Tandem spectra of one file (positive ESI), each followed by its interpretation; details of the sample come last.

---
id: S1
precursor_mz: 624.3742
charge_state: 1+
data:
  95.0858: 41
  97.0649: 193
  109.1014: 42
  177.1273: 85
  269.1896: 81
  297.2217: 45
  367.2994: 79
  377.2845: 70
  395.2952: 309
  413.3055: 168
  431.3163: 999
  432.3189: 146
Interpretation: Likely formula C33H50O10 ([M+NH4]+, ion C33H54NO10+). Likely class: Steroids and steroid derivatives. A better scan would help confirm this. Observed at 4.6 min.
Peak formulas, by exact mass: m/z 95.0858 C7H11+; m/z 97.0649 C6H9O+; m/z 109.1014 C8H13+; m/z 177.1273 C12H17O+; m/z 269.1896 C19H25O+; m/z 297.2217 C21H29O+; m/z 367.2994 C26H39O+; m/z 395.2952 C27H39O2+; m/z 413.3055 C27H41O3+; m/z 431.3163 C27H43O4+ loss of C6H11NO6

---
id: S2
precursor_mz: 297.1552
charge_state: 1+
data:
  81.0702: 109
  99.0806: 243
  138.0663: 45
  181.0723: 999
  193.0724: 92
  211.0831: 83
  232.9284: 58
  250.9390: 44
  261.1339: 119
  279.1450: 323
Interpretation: Likely formula C13H20N4O4 ([M+H]+, ion C13H21N4O4+). Likely class: Imidazopyrimidines. Observed at 4.8 min.
Peak formulas, by exact mass: m/z 81.0702 C6H9+; m/z 99.0806 C6H11O+ loss of C7H10N4O3; m/z 138.0663 C6H8N3O+ loss of C7H13NO3; m/z 181.0723 C7H9N4O2+ loss of C6H12O2; m/z 193.0724 C8H9N4O2+ loss of C5H12O2; m/z 211.0831 C8H11N4O3+ loss of C5H10O; m/z 261.1339 C13H17N4O2+ loss of 2 H2O; m/z 279.1450 C13H19N4O3+ loss of H2O
Ranked candidates for C13H20N4O4 [M+H]+: 1-(5,6-dihydroxyhexyl)-3,7-dimethylpurine-2,6-dione, Cn1cnc2c1c(=O)n(CCCCC(O)CO)c(=O)n2C: 0.08; 1-(4,5-dihydroxyhexyl)-3,7-dimethylpurine-2,6-dione, CC(O)C(O)CCCn1c(=O)c2c(ncn2C)n(C)c1=O: 0.05; none of these: 0.87

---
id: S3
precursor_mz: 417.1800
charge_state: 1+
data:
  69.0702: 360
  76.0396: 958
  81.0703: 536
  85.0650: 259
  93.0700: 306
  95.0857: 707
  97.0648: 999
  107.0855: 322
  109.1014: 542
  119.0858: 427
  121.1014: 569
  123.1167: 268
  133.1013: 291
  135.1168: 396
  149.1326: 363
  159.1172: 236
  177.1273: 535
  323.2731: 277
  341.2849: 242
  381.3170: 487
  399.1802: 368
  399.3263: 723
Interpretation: By mass alone: 159.1172 C12H15+, 149.1326 C11H17+, 135.1168 C10H15+, 133.1013 C10H13+, 123.1167 C9H15+, 121.1014 C9H13+, 119.0858 C9H11+, 109.1014 C8H13+, 107.0855 C8H11+, 95.0857 C7H11+, 93.0700 C7H9+, 85.0650 C5H9O+, 81.0703 C6H9+, 76.0396 C2H6NO2+, 69.0702 C5H9+. Formula: undetermined. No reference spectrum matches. Observed at 4.7 min.

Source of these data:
Sample origin: Homo sapiens
Instrument: Q Exactive
Study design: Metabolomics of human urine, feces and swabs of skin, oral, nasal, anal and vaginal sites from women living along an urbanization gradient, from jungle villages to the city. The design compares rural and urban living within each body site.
Run details: extract: methanol; clinical group: healthy; method: C18 positive ESI, Q Exactive; material: urine
Project: Amerindians UrbanizationGradient
Tags: feces, urine, skin, urban
